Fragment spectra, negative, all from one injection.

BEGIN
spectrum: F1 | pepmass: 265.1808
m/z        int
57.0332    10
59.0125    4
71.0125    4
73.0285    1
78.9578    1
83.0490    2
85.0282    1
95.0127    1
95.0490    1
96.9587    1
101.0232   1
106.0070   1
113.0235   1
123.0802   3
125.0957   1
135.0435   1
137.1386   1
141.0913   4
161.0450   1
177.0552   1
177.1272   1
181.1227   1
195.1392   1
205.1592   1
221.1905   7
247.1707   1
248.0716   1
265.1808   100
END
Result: Neutral losses: CO2 to 221.1905, C2H4O2 to 205.1592. CE 27.5.

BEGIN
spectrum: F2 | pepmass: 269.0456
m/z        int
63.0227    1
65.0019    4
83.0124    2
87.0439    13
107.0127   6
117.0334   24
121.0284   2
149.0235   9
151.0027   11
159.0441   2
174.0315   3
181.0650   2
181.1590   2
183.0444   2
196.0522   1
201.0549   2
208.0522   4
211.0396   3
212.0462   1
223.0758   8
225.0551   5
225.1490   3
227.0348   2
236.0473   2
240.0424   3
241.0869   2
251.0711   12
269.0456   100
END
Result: Tentatively Apigenin, O=c1cc(-c2ccc(O)cc2)oc2cc(O)cc(O)c12 (C15H10O5, [M-H]-). CE 27.5.

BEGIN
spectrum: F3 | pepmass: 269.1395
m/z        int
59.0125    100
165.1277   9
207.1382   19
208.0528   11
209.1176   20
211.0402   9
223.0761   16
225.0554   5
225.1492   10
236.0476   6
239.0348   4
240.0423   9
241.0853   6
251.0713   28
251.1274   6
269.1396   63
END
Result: Neutral losses: CO2 to 225.1492, C2H4O2 to 209.1176. CE 27.5.

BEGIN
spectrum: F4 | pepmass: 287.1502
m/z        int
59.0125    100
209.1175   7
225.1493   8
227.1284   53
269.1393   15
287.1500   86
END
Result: Ion formula C14H23O6-; adduct and structure open. CE 27.5.

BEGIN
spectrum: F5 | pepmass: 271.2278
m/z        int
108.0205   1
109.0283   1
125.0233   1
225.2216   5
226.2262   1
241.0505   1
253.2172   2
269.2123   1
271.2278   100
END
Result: Ion formula C16H31O3-; adduct and structure open. CE 27.5.

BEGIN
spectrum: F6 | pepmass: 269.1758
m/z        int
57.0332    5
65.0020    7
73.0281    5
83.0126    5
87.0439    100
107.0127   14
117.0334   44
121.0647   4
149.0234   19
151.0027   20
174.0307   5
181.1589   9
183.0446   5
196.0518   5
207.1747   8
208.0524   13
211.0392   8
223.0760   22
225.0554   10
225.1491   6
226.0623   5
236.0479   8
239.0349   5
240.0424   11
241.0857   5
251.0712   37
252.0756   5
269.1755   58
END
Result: C15H25O4-; most likely C15H26O4 as [M-H]-. No structure assigned. CE 27.5.

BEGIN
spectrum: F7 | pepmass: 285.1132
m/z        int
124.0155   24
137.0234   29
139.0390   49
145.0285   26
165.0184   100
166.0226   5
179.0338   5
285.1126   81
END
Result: C17H17O4-; most likely C17H18O4 as [M-H]-. No structure assigned. CE 27.5.

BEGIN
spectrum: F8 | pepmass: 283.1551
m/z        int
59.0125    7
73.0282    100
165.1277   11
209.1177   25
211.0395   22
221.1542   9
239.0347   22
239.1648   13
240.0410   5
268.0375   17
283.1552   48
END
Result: Ion formula probably C15H23O5-. The call may need more than this one scan. CE 27.5.

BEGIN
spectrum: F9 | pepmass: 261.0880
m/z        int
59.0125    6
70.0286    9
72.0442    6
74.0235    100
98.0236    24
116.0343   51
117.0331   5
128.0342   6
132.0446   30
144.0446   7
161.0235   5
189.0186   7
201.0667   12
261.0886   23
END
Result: Ion formula probably C13H13N2O4-. The call may need more than this one scan. CE 27.5.

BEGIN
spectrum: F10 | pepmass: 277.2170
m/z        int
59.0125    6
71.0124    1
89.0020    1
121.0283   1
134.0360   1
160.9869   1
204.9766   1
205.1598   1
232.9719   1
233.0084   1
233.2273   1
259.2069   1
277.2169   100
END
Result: Neutral losses: H2O to 259.2069, CO2 to 233.2273. CE 27.5.

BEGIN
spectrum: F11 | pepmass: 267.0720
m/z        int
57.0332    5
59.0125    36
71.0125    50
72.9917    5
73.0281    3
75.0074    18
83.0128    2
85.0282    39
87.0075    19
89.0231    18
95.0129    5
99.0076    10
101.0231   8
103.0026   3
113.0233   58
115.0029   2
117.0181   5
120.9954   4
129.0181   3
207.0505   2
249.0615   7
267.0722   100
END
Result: Ion formula probably C9H15O9-. The call may need more than this one scan. CE 27.5.

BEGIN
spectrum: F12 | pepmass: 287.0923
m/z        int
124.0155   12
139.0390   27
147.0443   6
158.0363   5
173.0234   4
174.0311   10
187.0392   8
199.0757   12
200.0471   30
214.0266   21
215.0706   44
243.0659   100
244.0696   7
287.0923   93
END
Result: C16H15O5-; most likely C16H16O5 as [M-H]-. No structure assigned. CE 27.5.

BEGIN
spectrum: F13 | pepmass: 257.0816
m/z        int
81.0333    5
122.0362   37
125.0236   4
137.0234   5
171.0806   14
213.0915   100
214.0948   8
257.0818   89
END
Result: Neutral losses: CO2 to 213.0915, C3H2O3 to 171.0806. By mass alone: 122.0362 C5H4N3O-. CE 27.5.

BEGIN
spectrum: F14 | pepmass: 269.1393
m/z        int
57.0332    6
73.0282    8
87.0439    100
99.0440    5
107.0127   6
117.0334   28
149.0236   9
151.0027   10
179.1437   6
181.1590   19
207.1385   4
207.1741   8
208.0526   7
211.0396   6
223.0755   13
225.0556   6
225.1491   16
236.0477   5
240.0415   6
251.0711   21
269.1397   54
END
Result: Ion formula probably C14H21O5-. CE 27.5.

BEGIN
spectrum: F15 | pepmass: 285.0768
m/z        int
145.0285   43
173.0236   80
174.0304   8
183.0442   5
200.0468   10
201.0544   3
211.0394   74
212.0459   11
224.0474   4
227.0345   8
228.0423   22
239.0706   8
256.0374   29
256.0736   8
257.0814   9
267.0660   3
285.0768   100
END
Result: Ion formula C16H13O5-; adduct and structure open. CE 27.5.

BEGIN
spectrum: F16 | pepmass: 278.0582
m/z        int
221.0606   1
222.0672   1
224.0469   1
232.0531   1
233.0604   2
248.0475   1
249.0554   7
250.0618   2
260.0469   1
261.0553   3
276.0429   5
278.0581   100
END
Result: Neutral losses: CH2O to 248.0475, CH2O2 to 232.0531. CE 27.5.

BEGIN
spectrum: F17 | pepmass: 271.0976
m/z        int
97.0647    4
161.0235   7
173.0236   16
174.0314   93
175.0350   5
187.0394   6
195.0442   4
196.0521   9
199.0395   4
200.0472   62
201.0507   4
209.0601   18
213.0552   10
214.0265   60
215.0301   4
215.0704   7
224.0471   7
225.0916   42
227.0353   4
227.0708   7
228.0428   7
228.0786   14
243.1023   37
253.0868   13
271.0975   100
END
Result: Ion formula C16H15O4-; adduct and structure open. Estimated probability 0.98. CE 27.5.
Annotated peaks: 187.0394 = C11H7O3-; 199.0395 = C12H7O3-; 200.0472 = C12H8O3-•; 209.0601 = C14H9O2-; 213.0552 = C13H9O3-; 225.0916 = C15H13O2-; 227.0353 = C13H7O4-; 227.0708 = C14H11O3-; 228.0786 = C14H12O3-•; 243.1023 = C15H15O3-; 253.0868 = C16H13O3-; 271.0975 = C16H15O4- (precursor)

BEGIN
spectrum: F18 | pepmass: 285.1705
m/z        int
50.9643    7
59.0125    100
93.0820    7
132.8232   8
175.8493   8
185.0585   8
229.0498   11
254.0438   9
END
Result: C15H25O5-; most likely C15H26O5 as [M-H]-. No structure assigned. CE 27.5.

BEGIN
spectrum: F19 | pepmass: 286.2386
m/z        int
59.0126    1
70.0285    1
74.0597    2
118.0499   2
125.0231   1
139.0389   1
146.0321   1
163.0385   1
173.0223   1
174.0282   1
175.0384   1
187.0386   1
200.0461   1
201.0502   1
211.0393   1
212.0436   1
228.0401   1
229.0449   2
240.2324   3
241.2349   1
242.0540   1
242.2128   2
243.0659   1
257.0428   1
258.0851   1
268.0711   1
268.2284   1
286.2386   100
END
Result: Ion formula C16H32NO3-; adduct and structure open. CE 27.5.

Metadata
Study organism: Carya illinoinensis
MS platform: Q Exactive
Data set: Reference metabolome of Carya illinoinensis, several tissues, redundant spectra removed
